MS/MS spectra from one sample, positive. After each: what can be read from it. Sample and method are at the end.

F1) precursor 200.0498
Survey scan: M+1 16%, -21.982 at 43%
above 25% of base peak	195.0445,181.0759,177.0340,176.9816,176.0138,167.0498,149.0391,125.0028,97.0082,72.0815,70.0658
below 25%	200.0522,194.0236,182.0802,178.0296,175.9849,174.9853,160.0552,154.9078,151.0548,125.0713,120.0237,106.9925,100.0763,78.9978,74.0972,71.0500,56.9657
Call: By mass alone: 125.0713 C6H9N2O+, 100.0763 C5H10NO+, 72.0815 C4H10N+, 71.0500 C4H7O+, 70.0658 C4H8N+. No formula scored well. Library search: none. RT 3.6 min. Collision energy 55.

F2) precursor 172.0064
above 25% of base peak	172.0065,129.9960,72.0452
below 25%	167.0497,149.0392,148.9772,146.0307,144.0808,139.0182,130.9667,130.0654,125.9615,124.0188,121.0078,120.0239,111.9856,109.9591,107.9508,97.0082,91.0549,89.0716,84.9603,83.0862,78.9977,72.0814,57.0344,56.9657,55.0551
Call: Precursor loses C2H2O to 129.9960. No formula scored well. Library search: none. The spectrum may be mixed. RT 3.6 min. Collision energy 55.

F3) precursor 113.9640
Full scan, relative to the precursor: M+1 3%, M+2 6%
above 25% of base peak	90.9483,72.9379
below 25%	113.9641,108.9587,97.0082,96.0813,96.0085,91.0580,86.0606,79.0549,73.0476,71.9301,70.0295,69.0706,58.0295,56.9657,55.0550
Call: Probably not a sample metabolite as such: iron adduct ion, FeC2H4NO+. RT 3.5 min. Collision energy 55.

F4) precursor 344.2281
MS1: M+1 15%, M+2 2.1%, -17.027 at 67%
above 25% of base peak	130.0866,89.0604 [C4H9O2+]
below 25%	221.8341,174.8974,139.0031,134.0829,133.0863 [C6H13O3+],131.9248,129.9158,123.1172 [C9H15+],115.0396 [C5H7O3+],111.0081,95.0862 [C7H11+],87.0447 [C4H7O2+],84.0814,81.0705 [C6H9+],74.0670,73.0292 [C3H5O2+],71.1058,71.0869,67.0550 [C5H7+],58.0660
Call: Composition C14H34NO8+; not identified further. A better scan would help confirm this. RT 3.6 min. Collision energy 55.

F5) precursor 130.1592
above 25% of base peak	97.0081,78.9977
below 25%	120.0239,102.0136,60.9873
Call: Ion formula probably C8H20N+. Some main peaks are unassigned, so the spectrum may be mixed. The spectrum may be mixed. RT 3.7 min. Collision energy 55.

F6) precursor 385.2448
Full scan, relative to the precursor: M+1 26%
above 25% of base peak	304.8757,70.0659 [C4H8N+]
below 25%	284.9553,280.0321,215.1392 [C10H19N2O3+],170.9248,155.0818 [C7H11N2O2+],127.0870 [C6H11N2O+],114.1113,96.9813,96.9114,86.0972 [C5H12N+],84.9603,80.9659
Call: Ion formula probably C18H33N4O5+. This spectrum alone may not be enough to confirm it. RT 3.5 min. Collision energy 55.

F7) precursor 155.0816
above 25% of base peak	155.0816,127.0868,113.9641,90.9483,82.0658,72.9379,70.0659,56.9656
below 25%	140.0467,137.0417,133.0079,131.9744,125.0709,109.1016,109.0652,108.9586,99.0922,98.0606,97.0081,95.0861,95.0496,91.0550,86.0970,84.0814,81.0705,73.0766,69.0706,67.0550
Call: [M+H]+ of C7H10N2O2; probably Cyclo-prolylglycine, O=C1NCC(=O)N2CCCC12 or a near isomer. The spectrum may be mixed. RT 3.8 min. Collision energy 55.

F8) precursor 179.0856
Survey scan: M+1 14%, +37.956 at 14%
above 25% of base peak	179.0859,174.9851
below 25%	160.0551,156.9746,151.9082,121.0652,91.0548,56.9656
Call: Ion formula probably C14H11+. Possibly formed in the source. RT 3.7 min. Collision energy 55.

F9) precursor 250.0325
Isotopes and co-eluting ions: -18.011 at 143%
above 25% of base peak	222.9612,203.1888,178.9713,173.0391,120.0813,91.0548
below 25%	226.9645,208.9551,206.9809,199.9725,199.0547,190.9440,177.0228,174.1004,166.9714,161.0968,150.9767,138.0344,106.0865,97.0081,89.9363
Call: No formula scored well. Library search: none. RT 3.5 min. Collision energy 55.

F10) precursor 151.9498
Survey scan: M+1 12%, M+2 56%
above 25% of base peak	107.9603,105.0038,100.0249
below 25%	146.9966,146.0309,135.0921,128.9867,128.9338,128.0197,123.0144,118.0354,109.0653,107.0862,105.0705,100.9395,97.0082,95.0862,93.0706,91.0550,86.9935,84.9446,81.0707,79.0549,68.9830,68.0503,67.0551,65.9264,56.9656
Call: Precursor loses CO2 to 107.9603. No formula scored well. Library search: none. RT 3.5 min. Collision energy 55.

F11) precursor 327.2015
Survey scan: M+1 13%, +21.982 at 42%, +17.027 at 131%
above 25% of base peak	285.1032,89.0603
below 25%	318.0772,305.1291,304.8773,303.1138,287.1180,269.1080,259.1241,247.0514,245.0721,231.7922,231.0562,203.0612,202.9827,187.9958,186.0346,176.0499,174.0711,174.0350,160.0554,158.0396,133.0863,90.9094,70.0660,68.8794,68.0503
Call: By mass alone: 133.0863 C6H13O3+, 89.0603 C4H9O2+, 70.0660 C4H8N+, 68.0503 C4H6N+. No formula scored well. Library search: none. RT 3.7 min. Collision energy 55.

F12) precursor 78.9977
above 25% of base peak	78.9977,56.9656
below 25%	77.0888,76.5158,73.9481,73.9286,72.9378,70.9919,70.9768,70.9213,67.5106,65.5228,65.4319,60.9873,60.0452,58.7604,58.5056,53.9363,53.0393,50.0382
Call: Likely inorganic or metal-containing ion. RT 3.7 min. Collision energy 55.

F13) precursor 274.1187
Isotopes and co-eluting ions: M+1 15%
above 25% of base peak	130.0654 [C9H8N+]
below 25%	198.0700,178.0663,160.0553,146.0601 [C9H8NO+],145.0495,134.0392,131.0687,130.0871,113.0715,102.0918,97.0370,97.0081,96.9158,84.0815,81.0706 [C6H9+],80.9135,74.9378,60.9548
Call: C14H16N3O3+; most likely C14H15N3O3 as [M+H]+. No structure assigned. RT 3.6 min. Collision energy 55.

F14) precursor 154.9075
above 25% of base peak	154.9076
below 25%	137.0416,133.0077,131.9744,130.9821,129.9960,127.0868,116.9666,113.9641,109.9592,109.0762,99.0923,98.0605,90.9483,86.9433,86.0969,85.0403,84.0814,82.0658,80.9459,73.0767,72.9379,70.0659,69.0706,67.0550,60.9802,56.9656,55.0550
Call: No formula scored well. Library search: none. The spectrum may be mixed. RT 3.7 min. Collision energy 55.

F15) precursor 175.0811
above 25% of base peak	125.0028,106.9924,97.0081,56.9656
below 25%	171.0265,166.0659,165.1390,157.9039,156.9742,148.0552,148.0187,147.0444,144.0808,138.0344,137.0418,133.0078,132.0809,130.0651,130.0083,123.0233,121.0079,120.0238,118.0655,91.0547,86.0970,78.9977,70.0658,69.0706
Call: By mass alone: 69.0706 C5H9+. No formula scored well. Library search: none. RT 3.7 min. Collision energy 55.

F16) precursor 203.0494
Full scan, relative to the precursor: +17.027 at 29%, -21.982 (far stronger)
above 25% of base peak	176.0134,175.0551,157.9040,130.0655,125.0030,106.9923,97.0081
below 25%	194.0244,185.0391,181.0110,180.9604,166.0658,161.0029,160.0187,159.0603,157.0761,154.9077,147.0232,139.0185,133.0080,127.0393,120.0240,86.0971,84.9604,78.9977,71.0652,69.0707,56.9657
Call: Precursor loses CO to 175.0551, C3H6 to 161.0029, CO2 to 159.0603, C6H6 to 125.0030. By mass alone: 130.0655 C9H8N+, 127.0393 C6H7O3+, 69.0707 C5H9+. No formula scored well. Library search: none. RT 3.6 min. Collision energy 55.

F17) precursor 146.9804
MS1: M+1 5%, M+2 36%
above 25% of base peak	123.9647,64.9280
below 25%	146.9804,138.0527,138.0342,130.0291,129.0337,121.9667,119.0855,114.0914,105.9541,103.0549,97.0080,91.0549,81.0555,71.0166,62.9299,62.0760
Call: Likely inorganic or metal-containing ion. RT 3.7 min. Collision energy 55.

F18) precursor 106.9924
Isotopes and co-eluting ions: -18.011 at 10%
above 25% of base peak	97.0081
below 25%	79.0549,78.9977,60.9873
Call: Probably not a sample metabolite as such: aluminium adduct ion, AlCH4O4+. RT 3.5 min. Collision energy 55.

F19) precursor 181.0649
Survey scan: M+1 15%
above 25% of base peak	181.0650 [C13H9O+ (precursor)],153.0701 [C12H9+ loss of CO],152.0623 [C12H8+•]
below 25%	179.0816,175.9845,174.9852,169.0649,154.0735,153.1021,125.0713,121.0653,70.0659
Call: C13H9O+; most likely C13H8O as [M+H]+. No structure assigned. RT 3.5 min. Collision energy 55.
Ranked candidates for C13H8O [M+H]+: Fluorenone, O=C1c2ccccc2-c2ccccc21 (43%); Phenalen-1-one, O=C1C=Cc2cccc3cccc1c23 (6%); none of these (51%)

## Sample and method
Organism or sample type: Bacteroides fragilis
Instrument: Thermo Q-Exactive HF
Study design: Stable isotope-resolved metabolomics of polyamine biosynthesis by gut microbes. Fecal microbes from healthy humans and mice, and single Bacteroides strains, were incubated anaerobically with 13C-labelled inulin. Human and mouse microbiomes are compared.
Run details: method: Fmoc-derivatization-LC-HRMS; material: microbial cells; treatment: 13C-labelled inulin tracer; time: 24 h; strain: ATCC 25285
Title: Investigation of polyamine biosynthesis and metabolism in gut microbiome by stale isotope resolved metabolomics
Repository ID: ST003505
